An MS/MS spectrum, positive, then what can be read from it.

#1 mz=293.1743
{65.038 692 C5H5+; 67.046 377; 67.062 50; 93.033 999 C6H5O+; 116.050 116; 145.075 225; 180.079 153 C10H12O3+•; 240.091 20}
Assignment: Ion formula probably C17H25O4+. Elutes at 1035 s.
Ranked candidates for C17H24O4 [M+H]+: monoisononyl phthalate, CC(C)CCCCCCOC(=O)c1ccccc1C(=O)O (8%); 3-(4-ethyl-4-methylhexoxy)-5-formylbenzoic acid, CCC(C)(CC)CCCOc1cc(C=O)cc(C(=O)O)c1 (3%); none of these (89%)

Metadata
Species: Tolypocladium inflatum
Acquired on: 6545 Q-TOF LC/MS
Preparation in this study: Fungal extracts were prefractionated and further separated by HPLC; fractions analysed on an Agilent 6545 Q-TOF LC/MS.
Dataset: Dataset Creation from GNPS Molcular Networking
